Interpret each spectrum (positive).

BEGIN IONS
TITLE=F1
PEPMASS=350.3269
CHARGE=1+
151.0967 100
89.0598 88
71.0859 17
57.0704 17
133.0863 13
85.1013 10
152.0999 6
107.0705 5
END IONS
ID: Tentatively 2-[2-(2-tridecoxyethoxy)ethoxy]ethanol, CCCCCCCCCCCCCOCCOCCOCCO or a related isomer (C19H40O4, [M+NH4]+). Observed at 385 s.
Possible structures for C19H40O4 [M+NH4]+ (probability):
2-[2-(2-tridecoxyethoxy)ethoxy]ethanol, CCCCCCCCCCCCCOCCOCCOCCO (0.59)
2-[2-[2-(11-methyldodecoxy)ethoxy]ethoxy]ethanol, CC(C)CCCCCCCCCCOCCOCCOCCO (0.07)
something else (0.34)

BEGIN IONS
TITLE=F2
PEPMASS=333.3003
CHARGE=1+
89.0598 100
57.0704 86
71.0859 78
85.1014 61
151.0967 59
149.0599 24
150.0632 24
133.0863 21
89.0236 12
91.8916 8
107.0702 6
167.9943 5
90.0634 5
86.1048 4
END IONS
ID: Tentatively 2-[2-(2-tridecoxyethoxy)ethoxy]ethanol, CCCCCCCCCCCCCOCCOCCOCCO or a related isomer (C19H40O4, [M+H]+). Observed at 369 s.
Possible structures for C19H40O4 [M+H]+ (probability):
2-[2-(2-tridecoxyethoxy)ethoxy]ethanol, CCCCCCCCCCCCCOCCOCCOCCO (0.63)
2-[2-[2-(11-methyldodecoxy)ethoxy]ethoxy]ethanol, CC(C)CCCCCCCCCCOCCOCCOCCO (0.04)
something else (0.33)

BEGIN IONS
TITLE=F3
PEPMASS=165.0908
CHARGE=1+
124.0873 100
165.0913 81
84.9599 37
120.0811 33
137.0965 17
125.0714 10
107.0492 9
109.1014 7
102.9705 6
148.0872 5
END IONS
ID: Losses from the precursor: CO to 137.0965. By mass alone: 137.0965 C9H13O+, 124.0873 C6H10N3+, 120.0811 C8H10N+. Often a marker: 120.0811 (phenylalanine immonium); isomers are possible. No formula scored well. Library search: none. Observed at 375 s.

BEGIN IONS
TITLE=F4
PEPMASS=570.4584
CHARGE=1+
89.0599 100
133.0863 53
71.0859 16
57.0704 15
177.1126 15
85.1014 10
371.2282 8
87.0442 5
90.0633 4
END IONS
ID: Tentatively CCCCCCCCCCCCCOCCOCCOCCOCCOCCOCCOCCOCCO or a related isomer (C29H60O9, [M+NH4]+). Class: Organooxygen compounds. Observed at 379 s.
Possible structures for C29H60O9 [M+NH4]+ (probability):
CCCCCCCCCCCCCOCCOCCOCCOCCOCCOCCOCCOCCO (0.41)
CC(C)CCCCCCCCCCOCCOCCOCCOCCOCCOCCOCCOCCO (0.10)
something else (0.49)

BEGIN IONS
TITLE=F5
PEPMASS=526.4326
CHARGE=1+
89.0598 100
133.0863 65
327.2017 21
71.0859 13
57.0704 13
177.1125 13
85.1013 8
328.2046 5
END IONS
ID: Tentatively CCCCCCCCCCCCCOCCOCCOCCOCCOCCOCCOCCO or a related isomer (C27H56O8, [M+NH4]+). Observed at 378 s.
Possible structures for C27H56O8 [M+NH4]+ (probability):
CCCCCCCCCCCCCOCCOCCOCCOCCOCCOCCOCCO (0.69)
CC(C)CCCCCCCCCCOCCOCCOCCOCCOCCOCCOCCO (0.04)
something else (0.27)

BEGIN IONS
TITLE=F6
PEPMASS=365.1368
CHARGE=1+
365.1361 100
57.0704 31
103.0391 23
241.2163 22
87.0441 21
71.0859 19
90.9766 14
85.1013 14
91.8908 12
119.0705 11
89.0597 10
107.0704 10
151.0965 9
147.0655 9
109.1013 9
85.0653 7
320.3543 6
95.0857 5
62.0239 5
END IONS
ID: Tentatively Di(propylene glycol) dibenzoate, CC(COCC(C)OC(=O)c1ccccc1)OC(=O)c1ccccc1 or a related isomer (C20H22O5, [M+Na]+). This ion alone may not settle the call. Observed at 363 s.

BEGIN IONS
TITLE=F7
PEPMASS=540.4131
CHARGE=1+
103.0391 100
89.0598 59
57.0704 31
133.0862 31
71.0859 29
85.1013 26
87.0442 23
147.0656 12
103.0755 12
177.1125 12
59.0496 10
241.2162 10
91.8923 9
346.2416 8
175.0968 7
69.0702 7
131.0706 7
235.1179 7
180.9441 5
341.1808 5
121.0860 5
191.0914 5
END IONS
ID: Tentatively CCCCCCCCCCCCCOCCOCCOCCOCCOCCOCCOCC(=O)O or a related isomer (C27H54O9, [M+NH4]+). Observed at 362 s.
Possible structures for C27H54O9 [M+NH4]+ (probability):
CCCCCCCCCCCCCOCCOCCOCCOCCOCCOCCOCC(=O)O (0.65)
something else (0.35)

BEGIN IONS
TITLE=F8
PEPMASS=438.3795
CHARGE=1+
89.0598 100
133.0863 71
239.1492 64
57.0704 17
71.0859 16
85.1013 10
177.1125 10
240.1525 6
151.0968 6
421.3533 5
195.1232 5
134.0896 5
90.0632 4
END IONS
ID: Ion C23H52NO6+, likely [M+NH4]+ of C23H48O6; structure open. Class: Organooxygen compounds. Observed at 383 s.
Possible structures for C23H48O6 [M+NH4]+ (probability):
2-[2-[2-[2-(2-tridecoxyethoxy)ethoxy]ethoxy]ethoxy]ethanol, CCCCCCCCCCCCCOCCOCCOCCOCCOCCO (0.13)
CCCCCCCCCCCC(C)OCCOCCOCCOCCOCCO (in silico) (0.08)
CCCCCCCC(CCCCC)OCCOCCOCCOCCOCCO (0.03)
something else (0.76)

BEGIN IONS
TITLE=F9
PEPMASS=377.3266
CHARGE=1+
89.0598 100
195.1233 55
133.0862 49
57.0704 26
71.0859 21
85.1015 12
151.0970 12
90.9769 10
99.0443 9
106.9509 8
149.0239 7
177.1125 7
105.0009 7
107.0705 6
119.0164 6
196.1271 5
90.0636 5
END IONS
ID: Tentatively 2-[2-[2-(2-tridecoxyethoxy)ethoxy]ethoxy]ethanol, CCCCCCCCCCCCCOCCOCCOCCOCCO or a related isomer (C21H44O5, [M+H]+). Observed at 384 s.
Possible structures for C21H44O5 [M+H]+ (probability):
2-[2-[2-(2-tridecoxyethoxy)ethoxy]ethoxy]ethanol, CCCCCCCCCCCCCOCCOCCOCCOCCO (0.56)
something else (0.44)

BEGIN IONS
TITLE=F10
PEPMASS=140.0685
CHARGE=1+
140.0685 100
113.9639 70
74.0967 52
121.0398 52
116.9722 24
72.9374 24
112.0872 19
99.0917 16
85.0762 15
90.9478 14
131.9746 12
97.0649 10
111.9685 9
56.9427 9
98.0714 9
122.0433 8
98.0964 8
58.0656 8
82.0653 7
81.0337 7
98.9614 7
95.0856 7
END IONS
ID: By mass alone: 98.0714 C4H8N3+, 58.0656 C3H8N+. No formula scored well. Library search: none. Observed at 377 s.

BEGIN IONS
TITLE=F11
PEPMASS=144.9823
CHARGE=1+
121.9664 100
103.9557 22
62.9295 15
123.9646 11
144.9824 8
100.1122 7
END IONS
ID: Reads as inorganic or metal-containing ion. Observed at 367 s.

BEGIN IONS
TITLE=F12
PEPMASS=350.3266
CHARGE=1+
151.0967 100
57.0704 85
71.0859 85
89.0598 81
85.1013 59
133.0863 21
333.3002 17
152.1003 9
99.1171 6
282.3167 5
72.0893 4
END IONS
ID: Losses from the precursor: NH3 to 333.3002. Tentatively 2-[2-(2-tridecoxyethoxy)ethoxy]ethanol, CCCCCCCCCCCCCOCCOCCOCCO or a related isomer (C19H40O4, [M+NH4]+). Observed at 363 s.
Possible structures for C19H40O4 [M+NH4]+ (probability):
2-[2-(2-tridecoxyethoxy)ethoxy]ethanol, CCCCCCCCCCCCCOCCOCCOCCO (0.59)
2-[2-[2-(11-methyldodecoxy)ethoxy]ethoxy]ethanol, CC(C)CCCCCCCCCCOCCOCCOCCO (0.07)
something else (0.34)

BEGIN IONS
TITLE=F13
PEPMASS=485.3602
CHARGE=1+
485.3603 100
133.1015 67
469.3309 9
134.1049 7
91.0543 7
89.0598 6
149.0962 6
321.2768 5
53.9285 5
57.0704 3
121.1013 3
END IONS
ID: Ion C29H50NaO4+, likely [M+Na]+ of C29H50O4; structure open. Class: Prenol lipids. This ion alone may not settle the call. Observed at 386 s.

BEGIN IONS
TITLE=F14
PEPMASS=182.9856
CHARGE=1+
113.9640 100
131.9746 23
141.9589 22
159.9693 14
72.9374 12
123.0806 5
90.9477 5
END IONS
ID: Reads as inorganic or metal-containing ion. Observed at 375 s.

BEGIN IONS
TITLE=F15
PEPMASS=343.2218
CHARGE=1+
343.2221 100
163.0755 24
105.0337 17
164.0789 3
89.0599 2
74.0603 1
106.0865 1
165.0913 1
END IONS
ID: By mass alone: 106.0865 C4H12NO2+, 89.0599 C4H9O2+, 74.0603 C3H8NO+. Candidate ion formulas, none certain: C17H31N2O5+ (score 0.24, explains 75%). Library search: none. Observed at 369 s.

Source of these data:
Source: Homo sapiens
Instrument: Q Exactive
Study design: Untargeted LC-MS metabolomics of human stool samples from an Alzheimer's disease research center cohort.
Material: stool
Title: U19 Stanford ADRC Samples
Keywords: metabolomics, stool samples
